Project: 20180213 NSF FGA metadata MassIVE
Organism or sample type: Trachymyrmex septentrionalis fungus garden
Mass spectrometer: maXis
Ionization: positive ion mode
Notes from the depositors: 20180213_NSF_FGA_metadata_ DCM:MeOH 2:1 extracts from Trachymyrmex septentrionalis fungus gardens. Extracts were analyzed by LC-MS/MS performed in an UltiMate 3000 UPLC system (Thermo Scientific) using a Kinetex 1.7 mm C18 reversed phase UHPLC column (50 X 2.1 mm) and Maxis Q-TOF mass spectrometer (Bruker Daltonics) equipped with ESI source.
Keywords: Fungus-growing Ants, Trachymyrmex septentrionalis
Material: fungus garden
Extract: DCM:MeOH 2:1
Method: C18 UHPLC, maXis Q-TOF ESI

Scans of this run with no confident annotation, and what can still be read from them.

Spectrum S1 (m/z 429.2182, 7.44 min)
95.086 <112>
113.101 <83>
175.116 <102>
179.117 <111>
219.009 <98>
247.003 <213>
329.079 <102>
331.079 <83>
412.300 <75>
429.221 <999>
Tentative composition C30H30NaO+. Another ion of the same compound would help confirm this.

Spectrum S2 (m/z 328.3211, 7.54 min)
95.087 <254>
105.073 <95>
107.136 <128>
171.120 <92>
173.091 <116>
251.142 <190>
251.174 <118>
310.311 <999> (C20H40NO+)
311.291 <742> (C20H39O2+)
312.297 <308>
[M+H]+ of C20H41NO2; probably NAE 18:0, CCCCCCCCCCCCCCCCCC(=O)NCCO or a near isomer. Confidence 0.90.

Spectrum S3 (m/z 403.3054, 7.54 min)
127.077 <109>
133.102 <56> (C10H13+)
142.132 <57>
171.139 <999> (C10H19O2+)
172.147 <127>
173.128 <72>
223.143 <64>
249.119 <50>
327.175 <62>
367.333 <68>
[M+H]+ of C22H42O6; a weak lead is Triethylene glycol bis(2-ethylhexanoate), CCCCC(CC)C(=O)OCCOCCOCCOC(=O)C(CC)CCCC or something close to it. Confidence 0.57.
Possible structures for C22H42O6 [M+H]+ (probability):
- Triethylene glycol bis(2-ethylhexanoate), CCCCC(CC)C(=O)OCCOCCOCCOC(=O)C(CC)CCCC 13%
- other 87%

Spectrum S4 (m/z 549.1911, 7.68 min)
155.017 <661> (C7H7O2S+)
164.150 <152>
167.995 <999> (C7H6NS2+)
168.998 <428>
184.044 <717>
228.071 <513> (C7H18NO3S2+)
395.067 <549>
396.058 <253>
397.052 <199>
547.344 <166>
Ion C27H37N2O4S3+, likely [M+H]+ of C27H36N2O4S3; structure open. This scan alone may not settle the call. Confidence 0.74.

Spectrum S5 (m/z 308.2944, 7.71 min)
95.085 <48> (C7H11+)
114.093 <53>
119.087 <77> (C9H11+)
128.106 <134> (C7H14NO+)
142.124 <99>
159.151 <58>
171.118 <83>
224.204 <52>
228.231 <999> (C14H30NO+)
308.295 <90> (precursor)
Tentative composition C20H38NO+. Confidence 0.57.

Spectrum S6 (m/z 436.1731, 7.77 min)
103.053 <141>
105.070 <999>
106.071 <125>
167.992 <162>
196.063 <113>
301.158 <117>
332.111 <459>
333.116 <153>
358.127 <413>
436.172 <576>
Losses from the precursor: C6H6 to 358.127. Small ions: 105.070 C8H9+.

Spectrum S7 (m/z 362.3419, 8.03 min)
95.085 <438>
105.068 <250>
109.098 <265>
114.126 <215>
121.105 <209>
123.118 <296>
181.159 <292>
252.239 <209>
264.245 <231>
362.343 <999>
Tentative composition C24H44NO+.

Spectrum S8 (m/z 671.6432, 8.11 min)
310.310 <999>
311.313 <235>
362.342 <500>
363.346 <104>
Ranked ion formulas (unconfirmed): C44H83N2O2+ (69% of fragment height). If C44H83N2O2+: fragments: 362.342 C24H44NO+, 310.310 C20H40NO+.
